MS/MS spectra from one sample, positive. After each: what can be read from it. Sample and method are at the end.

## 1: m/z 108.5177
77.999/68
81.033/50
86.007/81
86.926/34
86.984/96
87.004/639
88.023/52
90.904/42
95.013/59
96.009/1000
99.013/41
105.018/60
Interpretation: No confident formula. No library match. Retention 10.7 min.

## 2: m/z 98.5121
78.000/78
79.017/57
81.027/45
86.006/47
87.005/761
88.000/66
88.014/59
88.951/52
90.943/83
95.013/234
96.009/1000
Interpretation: No confident formula. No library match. Retention 10.8 min.

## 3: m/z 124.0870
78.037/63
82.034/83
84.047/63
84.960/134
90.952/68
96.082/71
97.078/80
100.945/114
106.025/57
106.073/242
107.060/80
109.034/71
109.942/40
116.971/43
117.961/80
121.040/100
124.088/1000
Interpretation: C6H10N3+; most likely C6H9N3 as [M+H]+. No structure assigned. Retention 11.2 min.

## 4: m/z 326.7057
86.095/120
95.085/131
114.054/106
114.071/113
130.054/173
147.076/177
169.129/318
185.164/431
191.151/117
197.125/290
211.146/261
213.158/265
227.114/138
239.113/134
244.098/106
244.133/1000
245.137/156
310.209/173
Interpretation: By mass alone: 95.085 C7H11+. No confident formula. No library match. Retention 11.2 min.

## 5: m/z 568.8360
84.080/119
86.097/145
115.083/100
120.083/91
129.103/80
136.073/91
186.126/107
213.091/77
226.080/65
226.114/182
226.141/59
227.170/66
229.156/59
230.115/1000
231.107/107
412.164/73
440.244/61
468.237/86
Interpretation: By mass alone: 86.097 C5H12N+, 84.080 C5H10N+. No confident formula. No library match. Retention 11.2 min.

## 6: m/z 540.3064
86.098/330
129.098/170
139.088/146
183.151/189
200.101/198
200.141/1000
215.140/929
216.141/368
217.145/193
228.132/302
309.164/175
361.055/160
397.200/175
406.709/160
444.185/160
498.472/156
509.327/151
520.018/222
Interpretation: By mass alone: 86.098 C5H12N+. Often a marker: 86.098 (leucine or isoleucine immonium); isomers are possible. No confident formula. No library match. Retention 11.2 min.

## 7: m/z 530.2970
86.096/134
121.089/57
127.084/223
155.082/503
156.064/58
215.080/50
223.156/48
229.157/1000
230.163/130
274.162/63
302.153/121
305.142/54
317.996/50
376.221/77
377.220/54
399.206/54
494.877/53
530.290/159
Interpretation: Tentative composition C27H40N5O6+. Estimated probability 0.58. Retention 11.3 min.
Fragment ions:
  399.206: C26H27N2O2+
  377.220: C19H29N4O4+
  302.153: C18H22O4+•
  229.157: C14H19N3+•
  223.156: C11H19N4O+
  155.082: C7H11N2O2+
  86.096: C5H12N+
Possible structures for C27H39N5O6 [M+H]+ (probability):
  21% CCC(C)C(NC(=O)C1CCCN1C(=O)C(Cc1ccccc1)NC(=O)C1CCCN1C(=O)CN)C(=O)O
  7% CC(C)CC(NC(=O)C1CCCN1C(=O)C(Cc1ccccc1)NC(=O)C1CCCN1C(=O)CN)C(=O)O
  3% CC=C(NC(=O)C(C)N)C(=O)NC(Cc1ccccc1)C(=O)N1CCCC1C(=O)NC(CC(C)C)C(=O)O (in silico)
  3% CCC(C)C(NC(=O)C1CCCN1C(=O)CNC(=O)C1CCCN1C(=O)C(N)Cc1ccccc1)C(=O)O
  66% none of these

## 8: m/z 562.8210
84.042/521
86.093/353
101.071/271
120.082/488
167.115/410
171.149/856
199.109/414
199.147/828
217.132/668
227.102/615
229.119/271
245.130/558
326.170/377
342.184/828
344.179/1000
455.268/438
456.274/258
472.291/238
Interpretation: By mass alone: 120.082 C8H10N+, 101.071 C4H9N2O+. Often a marker: 120.082 (phenylalanine immonium); isomers are possible. No confident formula. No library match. Retention 11.3 min.

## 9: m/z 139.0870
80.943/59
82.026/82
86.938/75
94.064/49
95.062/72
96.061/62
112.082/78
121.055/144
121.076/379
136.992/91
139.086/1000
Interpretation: C7H11N2O+; most likely C7H10N2O as [M+H]+. No structure assigned. Retention 11.5 min.

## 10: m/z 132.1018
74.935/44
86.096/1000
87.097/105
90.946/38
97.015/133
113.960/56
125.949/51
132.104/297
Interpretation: C6H14NO2+; most likely C6H13NO2 as [M+H]+. No structure assigned. This scan alone may not settle the call. Estimated probability 0.88. Retention 12.1 min.
Fragment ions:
  86.096: C5H12N+ loss of CH2O2
Possible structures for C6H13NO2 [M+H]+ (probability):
  27% Leucine, CC(C)CC(N)C(=O)O
  73% none of these

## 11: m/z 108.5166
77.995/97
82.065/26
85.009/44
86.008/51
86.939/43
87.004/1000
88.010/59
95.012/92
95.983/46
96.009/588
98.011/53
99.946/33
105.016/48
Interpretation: No confident formula. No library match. Retention 12.2 min.

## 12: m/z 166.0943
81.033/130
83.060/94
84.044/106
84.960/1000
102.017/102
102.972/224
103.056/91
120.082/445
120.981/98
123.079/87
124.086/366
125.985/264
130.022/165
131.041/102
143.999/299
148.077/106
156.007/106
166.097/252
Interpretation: By mass alone: 84.044 C4H6NO+, 83.060 C4H7N2+. No confident formula. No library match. Retention 12.5 min.

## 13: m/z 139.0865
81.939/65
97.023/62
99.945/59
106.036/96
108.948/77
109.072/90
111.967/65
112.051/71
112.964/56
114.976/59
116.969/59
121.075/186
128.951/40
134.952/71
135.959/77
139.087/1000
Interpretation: C7H11N2O+; most likely C7H10N2O as [M+H]+. No structure assigned. Retention 12.7 min.

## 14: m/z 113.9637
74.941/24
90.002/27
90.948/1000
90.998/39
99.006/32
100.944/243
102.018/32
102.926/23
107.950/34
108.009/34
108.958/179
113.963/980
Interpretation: Likely inorganic or metal-containing ion. Estimated probability 0.80. Retention 12.8 min.

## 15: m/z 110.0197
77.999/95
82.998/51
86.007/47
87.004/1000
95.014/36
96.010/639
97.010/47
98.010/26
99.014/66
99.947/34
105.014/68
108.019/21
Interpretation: Probably not a sample metabolite as such: magnesium adduct ion, MgC2H7O2Na+. Estimated probability 0.81. Retention 12.8 min.

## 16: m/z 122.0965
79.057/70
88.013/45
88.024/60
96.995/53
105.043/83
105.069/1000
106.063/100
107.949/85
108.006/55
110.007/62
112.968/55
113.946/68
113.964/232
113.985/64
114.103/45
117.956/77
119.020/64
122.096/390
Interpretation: Composition C8H12N+; not identified further. This scan alone may not settle the call. Estimated probability 0.96. Retention 12.9 min.
Fragment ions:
  122.096: C8H12N+ (precursor)
  105.069: C8H9+ loss of NH3

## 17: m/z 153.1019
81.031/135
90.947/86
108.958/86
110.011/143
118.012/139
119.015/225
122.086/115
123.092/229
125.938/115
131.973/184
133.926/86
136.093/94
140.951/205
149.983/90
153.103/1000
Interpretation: Tentative composition C8H13N2O+. This scan alone may not settle the call. Much of the strong signal is not assigned to this ion. Retention 13.0 min.

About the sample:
Organism or sample type: Escherichia coli
Acquired on: maXis 4G
Preparation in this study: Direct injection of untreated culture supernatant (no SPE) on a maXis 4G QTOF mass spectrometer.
Setting: American Gut bloom isolates
Method: direct injection, maXis 4G
Extract: untreated, no SPE
Material: culture supernatant
Study: AMG Bloom Attack untreated supernatant
